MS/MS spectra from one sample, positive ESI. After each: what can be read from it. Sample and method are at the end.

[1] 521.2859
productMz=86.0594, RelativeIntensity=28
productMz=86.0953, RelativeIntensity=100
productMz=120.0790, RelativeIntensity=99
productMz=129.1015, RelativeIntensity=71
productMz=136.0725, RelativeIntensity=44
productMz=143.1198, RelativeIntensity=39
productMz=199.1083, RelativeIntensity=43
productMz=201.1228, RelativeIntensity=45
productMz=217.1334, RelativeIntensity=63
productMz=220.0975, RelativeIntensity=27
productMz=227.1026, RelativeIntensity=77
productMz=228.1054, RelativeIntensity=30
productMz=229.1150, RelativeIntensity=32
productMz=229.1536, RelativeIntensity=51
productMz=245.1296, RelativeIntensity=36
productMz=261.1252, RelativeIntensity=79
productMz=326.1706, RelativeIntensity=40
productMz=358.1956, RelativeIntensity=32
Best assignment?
Low-mass fragments fit 86.0594 C4H8NO+. Retention time: 2.5 min.

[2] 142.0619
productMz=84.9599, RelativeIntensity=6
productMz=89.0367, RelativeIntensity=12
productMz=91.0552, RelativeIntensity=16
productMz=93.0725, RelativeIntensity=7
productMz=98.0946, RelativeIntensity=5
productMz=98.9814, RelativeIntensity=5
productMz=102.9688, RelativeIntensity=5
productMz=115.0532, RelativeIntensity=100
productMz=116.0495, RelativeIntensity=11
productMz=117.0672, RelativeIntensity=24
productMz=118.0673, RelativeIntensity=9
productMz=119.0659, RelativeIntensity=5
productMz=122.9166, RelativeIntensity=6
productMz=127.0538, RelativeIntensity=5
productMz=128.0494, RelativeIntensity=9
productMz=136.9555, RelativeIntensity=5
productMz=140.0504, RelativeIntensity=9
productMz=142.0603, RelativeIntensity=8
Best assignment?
Unknown. Retention time: 2.1 min.

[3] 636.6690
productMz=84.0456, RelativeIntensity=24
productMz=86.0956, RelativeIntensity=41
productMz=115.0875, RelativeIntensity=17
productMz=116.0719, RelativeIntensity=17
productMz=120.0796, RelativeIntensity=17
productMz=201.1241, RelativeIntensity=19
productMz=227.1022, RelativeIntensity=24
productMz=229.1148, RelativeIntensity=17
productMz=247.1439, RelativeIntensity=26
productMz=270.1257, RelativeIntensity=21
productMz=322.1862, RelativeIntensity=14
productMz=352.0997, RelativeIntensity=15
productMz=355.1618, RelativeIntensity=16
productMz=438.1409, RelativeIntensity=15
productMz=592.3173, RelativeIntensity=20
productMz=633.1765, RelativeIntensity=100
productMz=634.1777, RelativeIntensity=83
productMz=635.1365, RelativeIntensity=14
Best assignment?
Low-mass fragments fit 115.0875 C5H11N2O+, 86.0956 C5H12N+. Retention time: 2.9 min.

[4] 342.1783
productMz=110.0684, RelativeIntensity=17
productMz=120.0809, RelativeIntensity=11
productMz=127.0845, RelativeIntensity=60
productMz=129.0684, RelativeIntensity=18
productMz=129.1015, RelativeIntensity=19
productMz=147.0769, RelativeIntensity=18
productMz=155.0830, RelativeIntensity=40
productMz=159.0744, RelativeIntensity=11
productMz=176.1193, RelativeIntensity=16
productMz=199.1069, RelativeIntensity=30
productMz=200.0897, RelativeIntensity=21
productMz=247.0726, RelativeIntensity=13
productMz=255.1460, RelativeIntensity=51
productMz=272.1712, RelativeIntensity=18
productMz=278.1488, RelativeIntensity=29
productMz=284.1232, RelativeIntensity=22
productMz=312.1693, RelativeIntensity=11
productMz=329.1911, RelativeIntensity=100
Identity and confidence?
Low-mass fragments fit 120.0809 C8H10N+. Retention time: 1.1 min.

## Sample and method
Organism: Lactobacillus gasseri
MS platform: maXis
Time: 72 h anaerobic incubation
Method: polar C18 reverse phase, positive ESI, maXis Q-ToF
Material: bacterial culture
Medium: fecal culture medium with bile salts
Extract: methanol
Strain: Lactobacillus gasseri EX336960VC07
Dataset: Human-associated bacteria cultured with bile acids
